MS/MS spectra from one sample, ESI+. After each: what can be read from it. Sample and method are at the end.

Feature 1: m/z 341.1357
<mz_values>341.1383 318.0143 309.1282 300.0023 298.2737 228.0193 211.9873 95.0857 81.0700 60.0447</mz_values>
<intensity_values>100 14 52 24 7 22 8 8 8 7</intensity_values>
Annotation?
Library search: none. No formula scored well. Small ions: 95.0857 C7H11+, 81.0700 C6H9+, 60.0447 C2H6NO+. Retention 37 s.

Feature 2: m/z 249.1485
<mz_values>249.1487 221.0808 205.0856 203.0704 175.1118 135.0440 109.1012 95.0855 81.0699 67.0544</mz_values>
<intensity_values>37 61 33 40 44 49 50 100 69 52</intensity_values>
<assignment>"precursor" "" "C12H13O3+ (C3H8 lost)" "" "C12H15O+ (C3H6O2 lost)" "C8H7O2+" "C8H13+" "C7H11+" "C6H9+" "C5H7+"</assignment>
Best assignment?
Ion C15H21O3+, likely [M+H]+ of C15H20O3; structure open. Confidence 0.85. Retention 12 s.
Structure candidates for C15H20O3 [M+H]+, most likely first: Atractylenolide III, C=C1CCCC2(C)CC3(O)OC(=O)C(C)=C3CC12 (0.14); something else (0.86)

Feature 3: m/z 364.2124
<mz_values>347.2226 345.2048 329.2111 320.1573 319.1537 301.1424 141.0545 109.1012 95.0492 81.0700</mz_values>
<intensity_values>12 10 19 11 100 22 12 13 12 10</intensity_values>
<assignment>"" "" "" "" "C18H23O5+ (C2H7N lost)" "" "C7H9O3+" "C8H13+" "C6H7O+" "C6H9+"</assignment>
Identity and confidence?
Tentative composition C20H30NO5+. This scan alone may not settle the call. Confidence 0.89. Retention 42 s.

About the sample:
Organism: Alternaria
Mass spectrometer: Q Exactive
Study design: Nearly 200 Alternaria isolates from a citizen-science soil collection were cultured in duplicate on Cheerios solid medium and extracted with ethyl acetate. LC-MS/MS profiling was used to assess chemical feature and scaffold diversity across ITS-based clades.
Time: 3 weeks
Material: fungal culture extract
Method: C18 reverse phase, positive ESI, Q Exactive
Extract: ethyl acetate
Project: Chemical and Genetic Fungal Diversity
Repository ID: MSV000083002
